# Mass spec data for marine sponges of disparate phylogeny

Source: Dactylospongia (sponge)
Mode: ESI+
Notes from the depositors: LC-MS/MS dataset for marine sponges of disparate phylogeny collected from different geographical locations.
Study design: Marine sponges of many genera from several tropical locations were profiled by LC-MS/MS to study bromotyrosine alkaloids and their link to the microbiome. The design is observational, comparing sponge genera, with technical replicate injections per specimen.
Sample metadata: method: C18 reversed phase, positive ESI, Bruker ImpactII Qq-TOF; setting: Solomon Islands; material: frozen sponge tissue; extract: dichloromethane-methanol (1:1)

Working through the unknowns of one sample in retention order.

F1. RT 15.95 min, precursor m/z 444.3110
81.070 3
93.070 3
95.086 32 C7H11+
105.070 51 C8H9+
107.086 7 C8H11+
109.101 11 C8H13+
121.101 8
135.117 13
191.179 22
228.102 4 C14H14NO2+
252.086 4
256.097 100
257.100 4
258.113 24 C15H16NO3+
444.312 6 precursor
Interpretation: Ion formula probably C27H42NO4+. Possibly formed in the source. Estimated probability 0.61.

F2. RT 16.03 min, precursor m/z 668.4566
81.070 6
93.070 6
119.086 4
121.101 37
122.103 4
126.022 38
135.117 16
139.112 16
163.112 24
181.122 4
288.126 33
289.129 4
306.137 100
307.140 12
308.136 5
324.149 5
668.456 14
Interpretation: Small ions: 93.070 C7H9+, 81.070 C6H9+. No confident formula. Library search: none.

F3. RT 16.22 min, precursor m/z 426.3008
173.096 2 C12H13O+
191.107 2 C12H15O2+
206.081 2 C11H12NO3+
206.118 1
217.110 2
220.097 1
221.104 2
234.113 13 C13H16NO3+
235.120 26
236.127 10 C13H18NO3+
237.131 1
426.301 100 precursor
Interpretation: Ion formula probably C27H40NO3+. Estimated probability 0.67.

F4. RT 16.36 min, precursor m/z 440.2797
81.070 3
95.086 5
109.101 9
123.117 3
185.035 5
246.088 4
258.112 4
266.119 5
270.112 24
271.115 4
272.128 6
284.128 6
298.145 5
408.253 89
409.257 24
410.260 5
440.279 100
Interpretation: Losses from the precursor: CH4O to 408.253. Small ions: 109.101 C8H13+, 95.086 C7H11+. Ranked ion formulas (unconfirmed): C27H38NO4+ 0.38. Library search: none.

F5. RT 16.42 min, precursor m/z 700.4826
81.070 12 C6H9+
93.070 17 C7H9+
95.086 11 C7H11+
101.060 8 C5H9O2+
107.085 7 C8H11+
109.102 6 C8H13+
119.086 7 C9H11+
121.065 6 C8H9O+
121.101 86
122.104 9
126.022 97 C2H8NO3S+
135.117 35
136.119 5
137.132 6 C10H17+
139.112 13 C9H15O+
140.037 9 C3H10NO3S+
163.112 71 C11H15O+
164.115 6
181.123 14 C11H17O2+
208.064 9 C7H14NO4S+
220.064 5 C8H14NO4S+
262.111 13 C11H20NO4S+
288.126 88 C13H22NO4S+
289.130 13
306.137 100 C13H24NO5S+
307.140 12
308.135 5 C12H22NO8+
324.148 68 C13H26NO6S+
325.151 8
664.461 15 C38H66NO6S+ (loss of 2 H2O)
665.464 6
668.455 5 C37H66NO7S+ (loss of CH4O)
682.470 15 C38H68NO7S+ (loss of H2O)
683.477 8
698.443 5
700.479 8 precursor
Interpretation: [M+H]+ of C38H69NO8S; a weak lead is CCCCCCCCCCCCCCCCC=CCCC#CCCC(=O)OC(C)CC(O)CCCC(C)(O)CC(=O)NCCS(=O)(=O)O or something close to it. Likely class: Fatty Acyls. Estimated probability 0.52.
Chance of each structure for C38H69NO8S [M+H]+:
  CCCCCCCCCCCCCCCCC=CCCC#CCCC(=O)OC(C)CC(O)CCCC(C)(O)CC(=O)NCCS(=O)(=O)O: 49%
  none of these: 51%

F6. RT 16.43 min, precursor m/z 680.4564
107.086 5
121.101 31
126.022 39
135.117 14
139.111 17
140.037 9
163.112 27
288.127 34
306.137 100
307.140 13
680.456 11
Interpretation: Small ions: 107.086 C8H11+. No confident formula. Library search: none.

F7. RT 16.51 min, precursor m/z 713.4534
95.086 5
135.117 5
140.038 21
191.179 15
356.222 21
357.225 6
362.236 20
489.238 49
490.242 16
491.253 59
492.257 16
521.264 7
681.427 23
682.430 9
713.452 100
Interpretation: Losses from the precursor: CH4O to 681.427. Small ions: 95.086 C7H11+. No confident formula. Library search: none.

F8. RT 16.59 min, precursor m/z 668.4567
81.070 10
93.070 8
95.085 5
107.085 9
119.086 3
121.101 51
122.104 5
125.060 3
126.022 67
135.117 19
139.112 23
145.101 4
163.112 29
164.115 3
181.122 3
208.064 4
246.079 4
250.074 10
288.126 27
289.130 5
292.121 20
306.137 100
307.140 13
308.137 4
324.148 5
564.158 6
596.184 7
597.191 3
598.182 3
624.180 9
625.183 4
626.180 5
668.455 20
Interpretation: Small ions: 107.085 C8H11+, 93.070 C7H9+, 81.070 C6H9+. No confident formula. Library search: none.

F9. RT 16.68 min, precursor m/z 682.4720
81.070 6 C6H9+
93.070 7 C7H9+
107.085 4
121.101 35
122.104 4
126.022 37 C2H8NO3S+
135.117 13
139.112 19 C9H15O+
140.038 4
163.112 26 C11H15O+
164.115 3
181.122 3
288.127 29 C13H22NO4S+
289.129 4
306.137 100 C13H24NO5S+
307.140 14
308.135 5
324.147 5 C13H26NO6S+
682.470 15 precursor
Interpretation: Ion formula probably C38H68NO7S+. Estimated probability 0.68.

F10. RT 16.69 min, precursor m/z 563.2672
93.070 13 C7H9+
95.086 16 C7H11+
105.070 20 C8H9+
107.085 23 C8H11+
109.102 9 C8H13+
119.085 51 C9H11+
121.101 17
131.085 19 C10H11+
133.101 31 C10H13+
135.117 13
143.085 15 C11H11+
145.101 36 C11H13+
147.117 15 C11H15+
157.101 27 C12H13+
159.116 26 C12H15+
161.132 7 C12H17+
169.101 12 C13H13+
171.117 23 C13H15+
173.132 22 C13H17+
175.148 19 C13H19+
183.117 20 C14H15+
185.133 12 C14H17+
187.148 10 C14H19+
195.117 14 C15H15+
197.132 20 C15H17+
199.149 11 C15H19+
201.163 7 C15H21+
209.132 22 C16H17+
211.148 13 C16H19+
221.132 7 C17H17+
223.149 10 C17H19+
237.164 8 C18H21+
265.195 7 C20H25+
476.365 100
503.244 12 C32H31N4O2+ (loss of C2H4O2)
563.265 26 precursor
Interpretation: Ion formula probably C34H35N4O4+. This scan alone may not settle the call. Estimated probability 0.63.
Chance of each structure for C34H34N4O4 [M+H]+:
  C=CC1=C(C)c2cc3[nH]c(cc4nc(cc5[nH]c(cc1n2)c(C)c5CCC(=O)O)C(CCOC=O)=C4C)c(C)c3C=C: 11%
  none of these: 89%

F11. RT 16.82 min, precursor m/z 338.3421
81.070 4 C6H9+
83.085 8 C6H11+
95.085 5 C7H11+
97.102 7 C7H13+
100.076 6 C5H10NO+
109.101 4 C8H13+
111.080 3 C7H11O+
111.116 4 C8H15+
114.092 3 C6H12NO+
303.305 7 C22H39+ (loss of H2O + NH3)
321.316 19 C22H41O+ (loss of NH3)
322.319 3
338.342 100 precursor
Interpretation: Likely formula C22H43NO ([M+H]+, ion C22H44NO+). Estimated probability 0.91.

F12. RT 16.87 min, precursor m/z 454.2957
95.086 4 C7H11+
109.101 6 C8H13+
123.117 4 C9H15+
272.130 3
280.133 5 C18H18NO2+
282.148 4 C18H20NO2+
284.128 21 C17H18NO3+
285.130 5
286.144 5 C17H20NO3+
298.143 6 C18H20NO3+
300.159 3
312.159 3
404.257 3
422.269 92 C27H36NO3+ (loss of CH4O)
423.272 29
424.277 4
454.295 100 precursor
Interpretation: Likely formula C28H39NO4 ([M+H]+, ion C28H40NO4+). Estimated probability 0.79.

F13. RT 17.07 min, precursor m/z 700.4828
81.070 11 C6H9+
85.029 7 C4H5O2+
93.070 16 C7H9+
95.086 11 C7H11+
101.060 6 C5H9O2+
104.107 7 C5H14NO+
107.086 8 C8H11+
119.085 5 C9H11+
121.064 7 C8H9O+
121.101 73
122.105 9
126.022 80 C2H8NO3S+
135.117 30
137.133 9 C10H17+
139.112 13 C9H15O+
145.101 7 C11H13+
163.112 64 C11H15O+
164.116 7
181.122 12 C11H17O2+
208.063 6 C7H14NO4S+
220.064 5 C8H14NO4S+
246.079 6 C10H16NO4S+
262.110 9 C11H20NO4S+
264.090 8 C10H18NO5S+
288.126 66 C13H22NO4S+
289.129 10
306.137 100 C13H24NO5S+
307.140 12
324.147 51 C13H26NO6S+
325.149 8
664.461 14 C38H66NO6S+ (loss of 2 H2O)
665.462 6
682.471 22 C38H68NO7S+ (loss of H2O)
683.473 9
698.440 5
700.481 7 precursor
Interpretation: [M+H]+ of C38H69NO8S; a weak lead is CCCCCCCCCCCCCCCCC=CCCC#CCCC(=O)OC(C)CC(O)CCCC(C)(O)CC(=O)NCCS(=O)(=O)O or something close to it. Likely class: Fatty Acyls. Estimated probability 0.52.
Chance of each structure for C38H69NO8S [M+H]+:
  CCCCCCCCCCCCCCCCC=CCCC#CCCC(=O)OC(C)CC(O)CCCC(C)(O)CC(=O)NCCS(=O)(=O)O: 49%
  none of these: 51%

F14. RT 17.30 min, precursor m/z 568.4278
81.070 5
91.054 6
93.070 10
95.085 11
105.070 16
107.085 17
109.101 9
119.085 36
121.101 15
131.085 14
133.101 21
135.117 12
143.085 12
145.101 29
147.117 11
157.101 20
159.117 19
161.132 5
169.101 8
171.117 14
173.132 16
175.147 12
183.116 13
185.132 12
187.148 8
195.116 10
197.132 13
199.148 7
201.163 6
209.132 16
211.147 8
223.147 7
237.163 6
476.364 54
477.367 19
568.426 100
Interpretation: Small ions: 173.132 C13H17+, 171.117 C13H15+, 169.101 C13H13+, 161.132 C12H17+, 159.117 C12H15+, 157.101 C12H13+, 147.117 C11H15+, 145.101 C11H13+, 143.085 C11H11+, 133.101 C10H13+, 131.085 C10H11+, 119.085 C9H11+, 109.101 C8H13+, 107.085 C8H11+, 105.070 C8H9+, 95.085 C7H11+, 93.070 C7H9+, 91.054 C7H7+, 81.070 C6H9+. Ranked ion formulas (unconfirmed): C36H59NO2P+ 0.09. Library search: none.

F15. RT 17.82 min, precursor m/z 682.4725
81.070 9 C6H9+
93.070 8 C7H9+
95.085 5 C7H11+
107.085 5 C8H11+
119.084 4
121.064 4 C8H9O+
121.101 50
122.104 5
126.022 44 C2H8NO3S+
135.116 19
139.112 26 C9H15O+
145.101 4
163.112 30 C11H15O+
164.115 4
181.122 4
246.079 4
264.089 5 C10H18NO5S+
288.126 33 C13H22NO4S+
289.130 4
306.137 100 C13H24NO5S+
307.140 17
308.135 4
324.146 5
682.470 19 precursor
Interpretation: Ion formula probably C38H68NO7S+. Estimated probability 0.68.

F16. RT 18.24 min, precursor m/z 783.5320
104.107 5 C5H14NO+
125.000 3
146.982 7
168.079 3
184.073 100 C5H15NO4P+
356.221 9
559.316 23 C27H48N2O8P+
560.319 8
561.326 3
751.503 15 C41H72N2O8P+ (loss of CH4O)
752.506 8
783.529 38 precursor
Interpretation: A weak lead: PC 34:6;O, C42H72NO9P, [M+NH4]+. This scan alone may not settle the call. Estimated probability 0.67.
